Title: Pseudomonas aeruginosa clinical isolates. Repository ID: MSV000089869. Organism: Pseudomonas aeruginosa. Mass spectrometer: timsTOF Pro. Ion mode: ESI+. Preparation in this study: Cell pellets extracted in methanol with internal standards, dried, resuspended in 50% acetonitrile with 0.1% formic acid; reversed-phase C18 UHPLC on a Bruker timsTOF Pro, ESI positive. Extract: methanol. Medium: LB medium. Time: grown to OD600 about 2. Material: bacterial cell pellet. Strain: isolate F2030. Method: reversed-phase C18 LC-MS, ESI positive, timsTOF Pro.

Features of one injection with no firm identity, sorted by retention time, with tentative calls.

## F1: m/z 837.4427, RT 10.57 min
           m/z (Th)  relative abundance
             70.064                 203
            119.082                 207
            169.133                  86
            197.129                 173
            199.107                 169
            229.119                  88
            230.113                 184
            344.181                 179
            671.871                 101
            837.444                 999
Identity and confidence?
Low-mass fragments fit 119.082 C4H11N2O2+.

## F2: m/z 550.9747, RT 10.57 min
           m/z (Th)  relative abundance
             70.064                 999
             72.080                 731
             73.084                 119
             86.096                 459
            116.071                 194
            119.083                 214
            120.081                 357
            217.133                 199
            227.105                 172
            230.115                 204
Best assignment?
Low-mass fragments fit 120.081 C8H10N+, 116.071 C5H10NO2+, 86.096 C5H12N+. Often a marker: 120.081 (phenylalanine immonium), 86.096 (leucine or isoleucine immonium); isomers are possible.

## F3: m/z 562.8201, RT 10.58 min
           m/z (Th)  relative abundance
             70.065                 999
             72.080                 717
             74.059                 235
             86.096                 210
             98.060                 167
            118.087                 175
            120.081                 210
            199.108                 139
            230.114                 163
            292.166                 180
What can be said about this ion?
Low-mass fragments fit 120.081 C8H10N+, 118.087 C5H12NO2+, 98.060 C5H8NO+, 86.096 C5H12N+, 74.059 C3H8NO+, 72.080 C4H10N+, 70.065 C4H8N+. Often a marker: 120.081 (phenylalanine immonium), 86.096 (leucine or isoleucine immonium), 70.065 (proline immonium); isomers are possible.

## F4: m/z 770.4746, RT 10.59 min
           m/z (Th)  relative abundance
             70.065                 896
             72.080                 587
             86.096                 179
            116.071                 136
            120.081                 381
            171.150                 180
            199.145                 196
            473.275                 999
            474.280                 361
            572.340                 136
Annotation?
Low-mass fragments fit 120.081 C8H10N+, 116.071 C5H10NO2+, 72.080 C4H10N+, 70.065 C4H8N+. Often a marker: 120.081 (phenylalanine immonium), 70.065 (proline immonium); isomers are possible.

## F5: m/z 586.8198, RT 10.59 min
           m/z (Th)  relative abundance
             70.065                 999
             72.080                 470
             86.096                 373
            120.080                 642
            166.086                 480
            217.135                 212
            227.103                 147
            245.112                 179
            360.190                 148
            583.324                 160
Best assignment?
Low-mass fragments fit 120.080 C8H10N+, 72.080 C4H10N+, 70.065 C4H8N+. Often a marker: 120.080 (phenylalanine immonium), 70.065 (proline immonium); isomers are possible.

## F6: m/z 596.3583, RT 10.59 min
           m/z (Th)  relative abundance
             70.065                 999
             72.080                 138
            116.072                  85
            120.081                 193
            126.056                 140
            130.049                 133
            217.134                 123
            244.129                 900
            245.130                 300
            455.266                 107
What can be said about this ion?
Low-mass fragments fit 120.081 C8H10N+, 70.065 C4H8N+. Often a marker: 120.081 (phenylalanine immonium), 70.065 (proline immonium); isomers are possible.

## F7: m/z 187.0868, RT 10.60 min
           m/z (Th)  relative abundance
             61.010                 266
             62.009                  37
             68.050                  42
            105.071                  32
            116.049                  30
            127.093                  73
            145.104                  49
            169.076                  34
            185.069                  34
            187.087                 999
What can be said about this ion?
Best ion formula, uncertain: C11H11N2O+.

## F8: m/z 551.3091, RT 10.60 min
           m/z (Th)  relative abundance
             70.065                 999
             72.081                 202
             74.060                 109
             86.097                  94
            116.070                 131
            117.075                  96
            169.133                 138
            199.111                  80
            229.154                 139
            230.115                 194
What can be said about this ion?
Low-mass fragments fit 86.097 C5H12N+, 74.060 C3H8NO+, 72.081 C4H10N+, 70.065 C4H8N+. Often a marker: 70.065 (proline immonium); isomers are possible.

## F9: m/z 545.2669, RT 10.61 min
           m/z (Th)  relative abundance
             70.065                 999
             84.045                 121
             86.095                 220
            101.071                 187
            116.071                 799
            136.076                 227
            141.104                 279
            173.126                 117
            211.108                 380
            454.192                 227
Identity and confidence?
Low-mass fragments fit 101.071 C4H9N2O+, 84.045 C4H6NO+, 70.065 C4H8N+. Often a marker: 70.065 (proline immonium); isomers are possible.

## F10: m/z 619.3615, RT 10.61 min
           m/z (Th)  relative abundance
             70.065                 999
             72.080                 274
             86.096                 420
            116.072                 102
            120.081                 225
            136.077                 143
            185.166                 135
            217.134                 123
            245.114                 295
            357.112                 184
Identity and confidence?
Low-mass fragments fit 120.081 C8H10N+, 70.065 C4H8N+. Often a marker: 120.081 (phenylalanine immonium), 70.065 (proline immonium); isomers are possible.

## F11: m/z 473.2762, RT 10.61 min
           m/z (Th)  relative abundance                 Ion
             70.064                 999            C4H8N+
             86.096                 222           C5H12N+
             91.055                 822             C7H7+
            118.066                 655            C8H8N+
            174.128                 672          C12H16N+
            215.121                 231
            215.139                 667       C10H19N2O3+
            231.151                 317
            259.144                 383       C15H19N2O2+
            360.192                 352       C19H26N3O4+
What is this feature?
Best ion formula, uncertain: C25H37N4O5+. A better scan would help confirm this. Estimated probability 0.69.

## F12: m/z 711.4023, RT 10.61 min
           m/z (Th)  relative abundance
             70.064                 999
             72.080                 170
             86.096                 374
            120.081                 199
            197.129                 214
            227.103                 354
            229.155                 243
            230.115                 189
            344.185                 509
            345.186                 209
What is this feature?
Low-mass fragments fit 120.081 C8H10N+, 86.096 C5H12N+. Often a marker: 120.081 (phenylalanine immonium), 86.096 (leucine or isoleucine immonium); isomers are possible.

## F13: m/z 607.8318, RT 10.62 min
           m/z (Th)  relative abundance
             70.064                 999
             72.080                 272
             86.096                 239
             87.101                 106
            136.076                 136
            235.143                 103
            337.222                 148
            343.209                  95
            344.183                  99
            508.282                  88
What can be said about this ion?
Low-mass fragments fit 136.076 C8H10NO+, 86.096 C5H12N+. Often a marker: 86.096 (leucine or isoleucine immonium); isomers are possible.

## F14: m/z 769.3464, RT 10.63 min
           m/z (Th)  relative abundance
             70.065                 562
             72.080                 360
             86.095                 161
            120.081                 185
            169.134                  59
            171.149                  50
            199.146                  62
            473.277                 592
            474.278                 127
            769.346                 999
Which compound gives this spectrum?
Low-mass fragments fit 171.149 C9H19N2O+, 169.134 C9H17N2O+, 120.081 C8H10N+, 70.065 C4H8N+. Often a marker: 120.081 (phenylalanine immonium), 70.065 (proline immonium); isomers are possible.

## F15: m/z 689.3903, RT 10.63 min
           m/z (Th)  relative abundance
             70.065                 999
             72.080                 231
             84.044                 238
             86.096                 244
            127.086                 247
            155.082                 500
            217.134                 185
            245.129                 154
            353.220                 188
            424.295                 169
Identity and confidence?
Low-mass fragments fit 155.082 C7H11N2O2+, 86.096 C5H12N+, 84.044 C4H6NO+, 70.065 C4H8N+. Often a marker: 86.096 (leucine or isoleucine immonium), 84.044 (glutamate or glutamine fragment), 70.065 (proline immonium); isomers are possible.
